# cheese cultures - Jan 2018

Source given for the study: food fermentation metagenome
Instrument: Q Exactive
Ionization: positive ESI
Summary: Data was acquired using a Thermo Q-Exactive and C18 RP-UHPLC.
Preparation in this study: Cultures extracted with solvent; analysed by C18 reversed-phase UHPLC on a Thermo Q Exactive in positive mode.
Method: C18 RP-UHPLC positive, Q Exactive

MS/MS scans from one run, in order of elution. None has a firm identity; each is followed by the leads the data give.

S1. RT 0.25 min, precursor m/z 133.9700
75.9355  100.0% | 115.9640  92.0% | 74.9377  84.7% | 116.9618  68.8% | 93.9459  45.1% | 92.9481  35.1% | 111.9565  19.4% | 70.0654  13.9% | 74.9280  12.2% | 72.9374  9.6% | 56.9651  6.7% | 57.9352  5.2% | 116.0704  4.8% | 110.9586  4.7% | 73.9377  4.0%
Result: Likely inorganic or metal-containing ion.

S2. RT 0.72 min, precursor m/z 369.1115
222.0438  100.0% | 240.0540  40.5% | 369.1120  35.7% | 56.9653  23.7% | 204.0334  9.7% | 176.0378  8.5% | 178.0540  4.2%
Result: Candidate ion formulas, none certain: C16H21N2O6S+ 0.58. If right, neutral C16H20N2O6S, [M+H]+.

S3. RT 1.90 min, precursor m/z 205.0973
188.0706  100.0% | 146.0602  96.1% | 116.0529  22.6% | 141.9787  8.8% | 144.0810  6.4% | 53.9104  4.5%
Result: [M+H]+ of C11H12N2O2; best candidate, uncertain: Tryptophan, NC(Cc1c[nH]c2ccccc12)C(=O)O. Likely class: Indoles and derivatives.
Possible structures for C11H12N2O2 [M+H]+ (probability): 0.68 Tryptophan, NC(Cc1c[nH]c2ccccc12)C(=O)O; 0.32 none of these

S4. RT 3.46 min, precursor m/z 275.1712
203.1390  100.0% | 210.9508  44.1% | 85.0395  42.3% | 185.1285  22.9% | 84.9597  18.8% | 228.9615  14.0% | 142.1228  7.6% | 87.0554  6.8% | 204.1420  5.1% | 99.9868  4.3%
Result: Not annotated.

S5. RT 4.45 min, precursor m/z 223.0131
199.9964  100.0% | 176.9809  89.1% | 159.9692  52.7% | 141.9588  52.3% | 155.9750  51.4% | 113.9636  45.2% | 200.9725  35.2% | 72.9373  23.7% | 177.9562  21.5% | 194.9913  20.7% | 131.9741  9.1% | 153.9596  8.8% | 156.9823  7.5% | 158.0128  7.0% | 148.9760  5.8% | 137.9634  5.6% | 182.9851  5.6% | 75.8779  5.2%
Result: Likely inorganic or metal-containing ion.

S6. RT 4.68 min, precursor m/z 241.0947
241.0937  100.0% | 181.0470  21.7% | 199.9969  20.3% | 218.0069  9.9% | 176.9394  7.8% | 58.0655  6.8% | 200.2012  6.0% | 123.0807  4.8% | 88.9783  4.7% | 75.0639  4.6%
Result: No annotation.

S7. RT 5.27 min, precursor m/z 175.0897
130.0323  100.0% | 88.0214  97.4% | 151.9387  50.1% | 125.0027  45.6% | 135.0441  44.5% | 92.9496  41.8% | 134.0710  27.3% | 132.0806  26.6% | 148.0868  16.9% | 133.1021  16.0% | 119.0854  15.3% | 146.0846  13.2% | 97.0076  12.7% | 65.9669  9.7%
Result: Losses from the precursor: C2H7N to 130.0323.

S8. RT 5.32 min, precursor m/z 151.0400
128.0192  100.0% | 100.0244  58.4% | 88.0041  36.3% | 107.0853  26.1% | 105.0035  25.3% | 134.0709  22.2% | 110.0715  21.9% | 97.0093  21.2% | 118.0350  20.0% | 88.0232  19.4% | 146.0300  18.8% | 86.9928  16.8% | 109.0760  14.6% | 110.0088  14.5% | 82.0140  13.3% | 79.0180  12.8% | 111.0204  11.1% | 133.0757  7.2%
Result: Losses from the precursor: 3 H2O to 97.0093.

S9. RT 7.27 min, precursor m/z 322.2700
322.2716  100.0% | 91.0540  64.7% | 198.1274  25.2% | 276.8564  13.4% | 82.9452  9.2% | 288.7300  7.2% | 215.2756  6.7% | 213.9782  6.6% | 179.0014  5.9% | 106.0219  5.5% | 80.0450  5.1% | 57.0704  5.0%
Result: Unassigned.
